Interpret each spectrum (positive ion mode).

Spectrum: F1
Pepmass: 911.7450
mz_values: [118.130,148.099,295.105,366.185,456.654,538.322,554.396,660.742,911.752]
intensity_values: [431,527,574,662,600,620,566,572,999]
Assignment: Ion formula C56H104KO6+; adduct and structure open. Another ion of the same compound would help confirm this. Retention 13.2 min. Energy setting: 35.

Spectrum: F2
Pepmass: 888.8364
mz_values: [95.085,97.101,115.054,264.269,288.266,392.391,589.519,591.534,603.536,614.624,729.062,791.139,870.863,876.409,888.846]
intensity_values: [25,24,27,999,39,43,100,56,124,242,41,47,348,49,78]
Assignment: Best ion formula, uncertain: C57H110NO5+. This scan alone may not settle the call. Confidence 0.79. The spectrum may be mixed. Retention 13.2 min. Energy setting: 35.
Annotated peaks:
  888.846 precursor
  614.624 C42H80NO+
  603.536 C39H71O4+
  591.534 C38H71O4+
  589.519 C38H69O4+
  264.269 C18H34N+

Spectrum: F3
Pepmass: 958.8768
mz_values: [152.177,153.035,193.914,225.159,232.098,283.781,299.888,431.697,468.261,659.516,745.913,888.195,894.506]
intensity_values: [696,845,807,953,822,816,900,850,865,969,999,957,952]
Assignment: Best ion formula, uncertain: C61H116NO6+. This scan alone may not settle the call. Much of the strong signal is not assigned to this ion. Retention 13.2 min. Energy setting: 35.

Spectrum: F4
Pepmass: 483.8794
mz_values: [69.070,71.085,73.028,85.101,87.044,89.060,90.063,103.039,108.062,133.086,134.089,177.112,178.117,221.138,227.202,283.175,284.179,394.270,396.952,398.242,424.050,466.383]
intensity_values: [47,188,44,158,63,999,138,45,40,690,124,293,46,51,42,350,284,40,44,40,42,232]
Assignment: Fragments with one fitting formula: 89.060 C4H9O2+, 87.044 C4H7O2+, 85.101 C6H13+, 71.085 C5H11+. Often a marker: 89.060 (polyethylene glycol unit); isomers are possible. The spectrum may be mixed. Retention 13.2 min. Energy setting: 35.

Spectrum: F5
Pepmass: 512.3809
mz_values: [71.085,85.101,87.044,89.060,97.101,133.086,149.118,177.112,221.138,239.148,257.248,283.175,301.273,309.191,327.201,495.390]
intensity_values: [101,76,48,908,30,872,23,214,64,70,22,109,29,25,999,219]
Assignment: Fragments with one fitting formula: 89.060 C4H9O2+, 85.101 C6H13+, 71.085 C5H11+. Often a marker: 89.060 (polyethylene glycol unit); isomers are possible. The spectrum may be mixed. Retention 13.2 min. Energy setting: 35.

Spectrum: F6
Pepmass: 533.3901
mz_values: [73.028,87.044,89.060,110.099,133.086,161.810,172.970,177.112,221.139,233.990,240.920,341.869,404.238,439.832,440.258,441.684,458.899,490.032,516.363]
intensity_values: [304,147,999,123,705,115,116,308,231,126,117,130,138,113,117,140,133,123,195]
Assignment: Fragments with one fitting formula: 89.060 C4H9O2+, 87.044 C4H7O2+, 73.028 C3H5O2+. Often a marker: 89.060 (polyethylene glycol unit); isomers are possible. The spectrum may be mixed. Retention 13.2 min. Energy setting: 35.

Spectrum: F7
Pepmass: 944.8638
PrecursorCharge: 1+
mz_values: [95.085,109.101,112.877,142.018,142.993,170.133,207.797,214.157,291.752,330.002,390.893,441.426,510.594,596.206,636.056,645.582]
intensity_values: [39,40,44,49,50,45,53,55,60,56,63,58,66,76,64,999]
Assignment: C60H114NO6+; most likely C60H110O6 as [M+NH4]+. No structure assigned. Likely class: Glycerolipids. Confidence 0.86. Retention 13.2 min. Energy setting: 35.
Annotated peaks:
  645.582 C42H77O4+
Chance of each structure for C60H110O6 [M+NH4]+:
  CCCCCCCCC=CCCCCCCCC(=O)OCC(CC)(COC(=O)CCCCCCCC=CCCCCCCCC)COC(=O)CCCCCCCC=CCCCCCCCC (0.29)
  none of these (0.71)

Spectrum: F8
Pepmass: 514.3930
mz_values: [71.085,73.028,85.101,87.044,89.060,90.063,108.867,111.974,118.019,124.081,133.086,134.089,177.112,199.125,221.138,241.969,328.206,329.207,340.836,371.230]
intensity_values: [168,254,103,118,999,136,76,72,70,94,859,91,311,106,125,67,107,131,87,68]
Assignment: Fragments with one fitting formula: 89.060 C4H9O2+, 87.044 C4H7O2+, 85.101 C6H13+, 73.028 C3H5O2+, 71.085 C5H11+. Often a marker: 89.060 (polyethylene glycol unit); isomers are possible. The spectrum may be mixed. Retention 13.3 min. Energy setting: 35.

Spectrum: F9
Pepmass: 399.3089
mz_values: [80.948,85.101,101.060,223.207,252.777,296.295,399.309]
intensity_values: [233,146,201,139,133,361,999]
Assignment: Best ion formula, uncertain: C21H44NaO5+. Another ion of the same compound would help confirm this. Retention 13.3 min. Energy setting: 35.

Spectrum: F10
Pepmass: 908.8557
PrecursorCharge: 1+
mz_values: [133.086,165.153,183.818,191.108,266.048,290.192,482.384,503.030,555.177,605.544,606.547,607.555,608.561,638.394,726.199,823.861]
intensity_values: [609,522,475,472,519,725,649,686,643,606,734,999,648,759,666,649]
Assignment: Best ion formula, uncertain: C57H112NO6+. What was isolated is the M+2 isotope of that ion. Retention 13.3 min. Energy setting: 35.

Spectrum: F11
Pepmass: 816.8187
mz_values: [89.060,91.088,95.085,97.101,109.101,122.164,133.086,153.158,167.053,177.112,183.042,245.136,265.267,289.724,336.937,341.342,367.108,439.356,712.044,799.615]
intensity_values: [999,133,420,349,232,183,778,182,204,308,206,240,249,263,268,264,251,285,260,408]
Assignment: Fragments with one fitting formula: 109.101 C8H13+, 97.101 C7H13+, 95.085 C7H11+, 89.060 C4H9O2+. Often a marker: 89.060 (polyethylene glycol unit); isomers are possible. The spectrum may be mixed. Retention 13.3 min. Energy setting: 35.

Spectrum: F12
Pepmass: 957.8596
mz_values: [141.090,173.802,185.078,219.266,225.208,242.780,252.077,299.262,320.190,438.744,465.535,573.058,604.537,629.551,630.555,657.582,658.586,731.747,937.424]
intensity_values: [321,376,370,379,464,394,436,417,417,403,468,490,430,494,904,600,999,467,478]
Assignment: Ion formula C60H113N2O6+; adduct and structure open. Another ion of the same compound would help confirm this. Retention 13.3 min. Energy setting: 35.

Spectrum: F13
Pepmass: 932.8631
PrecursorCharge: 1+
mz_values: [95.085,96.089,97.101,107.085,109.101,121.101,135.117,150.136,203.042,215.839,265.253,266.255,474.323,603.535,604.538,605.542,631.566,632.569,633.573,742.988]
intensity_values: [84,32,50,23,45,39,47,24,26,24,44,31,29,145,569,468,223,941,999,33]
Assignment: Ion formula C59H114NO6+; adduct and structure open. Retention 13.3 min. Energy setting: 35.

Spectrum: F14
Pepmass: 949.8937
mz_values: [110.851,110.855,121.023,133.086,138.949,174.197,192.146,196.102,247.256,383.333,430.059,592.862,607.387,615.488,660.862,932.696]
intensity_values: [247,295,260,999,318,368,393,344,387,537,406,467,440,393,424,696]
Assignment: Best ion formula, uncertain: C59H117N2O6+. Another ion of the same compound would help confirm this. Retention 13.3 min. Energy setting: 35.

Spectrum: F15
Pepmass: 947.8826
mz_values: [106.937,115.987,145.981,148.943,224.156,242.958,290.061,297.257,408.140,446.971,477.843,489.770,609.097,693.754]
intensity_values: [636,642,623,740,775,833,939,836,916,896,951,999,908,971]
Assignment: Best ion formula, uncertain: C60H116NO6+. What was isolated is the M+1 isotope of that ion. Retention 13.3 min. Energy setting: 35.

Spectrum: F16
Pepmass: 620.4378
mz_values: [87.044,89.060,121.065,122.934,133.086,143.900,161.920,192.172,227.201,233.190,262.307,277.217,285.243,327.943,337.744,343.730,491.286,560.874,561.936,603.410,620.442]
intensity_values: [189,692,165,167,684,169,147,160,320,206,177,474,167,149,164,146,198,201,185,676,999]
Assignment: Precursor loses NH3 to 603.410. Fragments with one fitting formula: 121.065 C8H9O+, 89.060 C4H9O2+, 87.044 C4H7O2+. Often a marker: 89.060 (polyethylene glycol unit); isomers are possible. Retention 13.3 min. Energy setting: 35.

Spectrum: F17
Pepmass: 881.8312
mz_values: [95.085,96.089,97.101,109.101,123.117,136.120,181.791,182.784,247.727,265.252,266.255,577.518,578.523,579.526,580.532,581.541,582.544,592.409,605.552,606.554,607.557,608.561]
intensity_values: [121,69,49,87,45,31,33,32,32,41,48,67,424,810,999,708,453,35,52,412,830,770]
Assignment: Fragments with one fitting formula: 109.101 C8H13+, 95.085 C7H11+. Retention 13.3 min. Energy setting: 35.

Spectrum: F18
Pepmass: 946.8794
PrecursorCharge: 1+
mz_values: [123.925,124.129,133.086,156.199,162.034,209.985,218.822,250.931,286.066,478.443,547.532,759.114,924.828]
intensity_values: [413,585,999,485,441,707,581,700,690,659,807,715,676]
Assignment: Best ion formula, uncertain: C60H116NO6+. Much of the strong signal is not assigned to this ion. Retention 13.3 min. Energy setting: 35.

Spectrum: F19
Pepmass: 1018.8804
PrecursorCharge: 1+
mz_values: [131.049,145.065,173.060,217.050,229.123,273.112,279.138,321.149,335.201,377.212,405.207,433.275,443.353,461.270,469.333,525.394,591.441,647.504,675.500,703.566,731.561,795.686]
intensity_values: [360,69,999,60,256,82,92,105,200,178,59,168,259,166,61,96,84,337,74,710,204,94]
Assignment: Best ion formula, uncertain: C66H116NO6+. Retention 13.4 min. Energy setting: 35.
Annotated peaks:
  795.686 C52H91O5+
  703.566 C47H75O4+
  647.504 C43H67O4+
  591.441 C39H59O4+
  469.333 C30H45O4+
  461.270 C30H37O4+
  443.353 C29H47O3+
  433.275 C29H37O3+
  405.207 C26H29O4+
  377.212 C25H29O3+
  335.201 C23H27O2+
  321.149 C21H21O3+
  279.138 C19H19O2+
  273.112 C16H17O4+
  229.123 C15H17O2+
  217.050 C12H9O4+
  173.060 C11H9O2+
  145.065 C10H9O+
  131.049 C9H7O+

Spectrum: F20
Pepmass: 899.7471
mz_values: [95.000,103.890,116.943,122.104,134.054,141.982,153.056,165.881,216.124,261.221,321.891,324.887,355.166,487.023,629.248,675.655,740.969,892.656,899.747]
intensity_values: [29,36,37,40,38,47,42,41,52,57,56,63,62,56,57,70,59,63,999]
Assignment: Ion formula C55H104KO6+; adduct and structure open. Another ion of the same compound would help confirm this. Retention 13.4 min. Energy setting: 35.

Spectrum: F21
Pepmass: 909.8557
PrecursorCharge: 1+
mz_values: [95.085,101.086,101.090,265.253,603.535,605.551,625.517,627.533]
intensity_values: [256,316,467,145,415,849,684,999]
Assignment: Best ion formula, uncertain: C56H113N2O6+. Another ion of the same compound would help confirm this. The spectrum may be mixed. Retention 13.4 min. Energy setting: 35.

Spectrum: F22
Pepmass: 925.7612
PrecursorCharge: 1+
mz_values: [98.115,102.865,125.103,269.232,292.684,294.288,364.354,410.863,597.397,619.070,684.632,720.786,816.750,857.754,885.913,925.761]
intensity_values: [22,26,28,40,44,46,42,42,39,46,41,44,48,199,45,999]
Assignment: Best ion formula, uncertain: C57H106KO6+. Another ion of the same compound would help confirm this. Retention 13.4 min. Energy setting: 35.

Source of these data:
Species: Homo sapiens
Acquired on: Obitrap ID-X Tribrid
Study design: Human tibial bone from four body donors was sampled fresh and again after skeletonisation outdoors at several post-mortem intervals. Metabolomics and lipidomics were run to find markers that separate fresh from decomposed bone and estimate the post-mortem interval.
This injection: material: tibial bone; decomposition stage: Skeletonised; time: 834 days post-mortem; clinical group: deceased body donor; method: reversed-phase C18, positive ESI, lipidomics
Data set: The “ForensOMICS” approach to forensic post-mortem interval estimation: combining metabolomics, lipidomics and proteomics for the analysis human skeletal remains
